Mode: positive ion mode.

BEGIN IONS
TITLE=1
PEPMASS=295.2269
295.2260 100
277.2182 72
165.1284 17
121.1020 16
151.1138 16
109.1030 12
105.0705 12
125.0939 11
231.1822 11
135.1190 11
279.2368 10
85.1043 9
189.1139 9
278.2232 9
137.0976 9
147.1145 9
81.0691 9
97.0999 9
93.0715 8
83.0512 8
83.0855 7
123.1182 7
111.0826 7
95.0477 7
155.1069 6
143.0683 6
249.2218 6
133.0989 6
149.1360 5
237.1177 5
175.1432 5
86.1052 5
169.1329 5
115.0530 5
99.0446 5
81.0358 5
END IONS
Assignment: The ion is C18H31O3+. Retention time: 216 s.

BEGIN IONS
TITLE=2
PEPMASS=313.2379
295.2266 100 C18H31O3+
277.2160 28 C18H29O2+
296.2286 15
169.1252 9
113.0963 8 C7H13O+
173.1174 7 C9H17O3+
91.0552 7 C7H7+
259.2103 7
95.0855 7 C7H11+
121.0663 6
81.0734 5
93.0693 5 C7H9+
97.1033 5
171.1114 4
193.1604 4
END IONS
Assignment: C18H33O4+; most likely C18H32O4 as [M+H]+. No structure assigned. Retention time: 217 s.

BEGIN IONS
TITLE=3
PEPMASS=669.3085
669.3109 100 C31H50NaO14+ (precursor)
667.3317 18
227.1804 12 C17H23+
609.2912 10
145.1013 7 C11H13+
489.2533 7 C20H41O13+
129.0694 6 C10H9+
119.0857 6 C9H11+
157.1030 6
549.2800 5
91.0535 5 C7H7+
228.1807 5
95.0876 5
161.1360 5
121.1031 5
547.2900 4
89.0617 4
177.1135 4 C8H17O4+
111.0797 4
143.0858 4 C11H11+
81.0723 3
117.0704 3 C9H9+
665.4372 3
171.1170 3 C13H15+
128.0631 3 C10H8+•
610.2953 3
149.1329 3 C11H17+
335.2198 3 C18H32NaO4+
369.2069 3
115.0548 3 C9H7+
487.2722 3 C28H39O7+
259.1213 3
429.2289 3
107.0861 3 C8H11+
99.1195 2
133.0928 2
END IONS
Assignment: Tentative composition C31H50NaO14+. This scan alone may not settle the call. Retention time: 223 s.

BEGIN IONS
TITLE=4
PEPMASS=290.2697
290.2692 100 C16H36NO3+ (precursor)
242.2486 13 C15H32NO+
88.0755 6 C4H10NO+
122.0817 3 C4H12NO3+
243.2485 3
272.2552 2
104.0683 1
85.0643 1 C5H9O+
83.0851 1 C6H11+
107.0860 1 C8H11+
139.0110 1
121.1049 1
109.1028 1
254.2552 1
106.9005 1
118.0869 1 C5H12NO2+
270.2139 1
174.1191 1
END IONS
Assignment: C16H36NO3+; most likely C16H35NO3 as [M+H]+. No structure assigned. Retention time: 225 s.
Structure candidates for C16H35NO3 [M+H]+, most likely first: 0.46 N,N-bis(2-hydroxyethyl)dodecan-1-amine oxide, CCCCCCCCCCCC[N+]([O-])(CCO)CCO | 0.54 other

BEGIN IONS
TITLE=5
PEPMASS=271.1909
95.0850 100 C7H11+
151.1491 61 C11H19+
109.1039 42
254.2482 33
81.0708 31 C6H9+
96.0896 14
223.2061 10
118.0828 10
269.2070 9
213.1683 9
121.1035 8
100.0765 8
121.0669 8
93.0699 8 C7H9+
241.2212 8
113.0980 7
86.0961 7
156.1452 7
211.1707 7 C13H23O2+
255.2243 7
111.1173 6 C8H15+
131.0855 6 C10H11+
79.0569 6
234.0625 6
201.8967 6
205.1940 6
253.1216 6
160.1362 5
209.1887 5
141.0511 5
225.2009 5
253.3013 5
168.0611 5
212.2335 5
224.2031 5
252.1000 5
END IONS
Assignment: C15H27O4+; most likely C15H26O4 as [M+H]+. No structure assigned. Retention time: 226 s.

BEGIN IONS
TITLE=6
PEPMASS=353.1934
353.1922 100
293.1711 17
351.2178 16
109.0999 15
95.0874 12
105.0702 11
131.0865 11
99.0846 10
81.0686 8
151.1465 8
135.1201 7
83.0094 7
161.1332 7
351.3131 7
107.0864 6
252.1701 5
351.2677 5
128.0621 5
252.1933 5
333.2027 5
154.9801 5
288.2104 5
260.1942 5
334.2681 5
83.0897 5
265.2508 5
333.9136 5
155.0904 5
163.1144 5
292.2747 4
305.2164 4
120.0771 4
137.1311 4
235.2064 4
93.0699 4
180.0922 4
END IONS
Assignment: Tentative composition C17H30NaO6+. This scan alone may not settle the call. Retention time: 228 s.

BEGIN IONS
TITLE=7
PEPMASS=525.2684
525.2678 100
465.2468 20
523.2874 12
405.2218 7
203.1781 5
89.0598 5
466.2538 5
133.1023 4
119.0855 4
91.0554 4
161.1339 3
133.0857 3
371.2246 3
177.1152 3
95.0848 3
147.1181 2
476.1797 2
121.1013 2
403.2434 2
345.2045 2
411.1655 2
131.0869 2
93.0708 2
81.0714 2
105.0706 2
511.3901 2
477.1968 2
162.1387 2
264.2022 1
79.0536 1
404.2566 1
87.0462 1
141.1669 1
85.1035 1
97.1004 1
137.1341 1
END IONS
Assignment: Precursor loses C2H4O2 to 465.2468, C6H12O6 to 345.2045. Small ions: 133.1023 C10H13+, 121.1013 C9H13+, 119.0855 C9H11+, 105.0706 C8H9+, 97.1004 C7H13+, 95.0848 C7H11+, 93.0708 C7H9+, 89.0598 C4H9O2+, 79.0536 C6H7+. Retention time: 230 s.

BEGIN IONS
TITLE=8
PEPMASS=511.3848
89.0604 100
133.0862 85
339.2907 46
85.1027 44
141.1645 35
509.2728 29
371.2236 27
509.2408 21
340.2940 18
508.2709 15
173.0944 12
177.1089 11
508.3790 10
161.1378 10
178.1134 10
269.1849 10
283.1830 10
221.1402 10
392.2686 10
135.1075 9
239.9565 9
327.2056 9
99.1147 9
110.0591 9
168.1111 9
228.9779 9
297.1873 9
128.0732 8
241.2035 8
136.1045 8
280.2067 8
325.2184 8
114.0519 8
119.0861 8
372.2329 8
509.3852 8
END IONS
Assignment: C26H55O9+; most likely C26H54O9 as [M+H]+. No structure assigned. Retention time: 231 s.

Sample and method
Organism: Homo sapiens
MS platform: maXis
Preparation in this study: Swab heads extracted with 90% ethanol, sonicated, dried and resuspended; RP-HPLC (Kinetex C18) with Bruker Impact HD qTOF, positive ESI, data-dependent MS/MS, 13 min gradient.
Material: feces (swab extract)
Method: RP C18 LC-MS/MS positive, maXis qTOF
Extract: 90% ethanol
Title: AMG 500 antibiotics 09222016
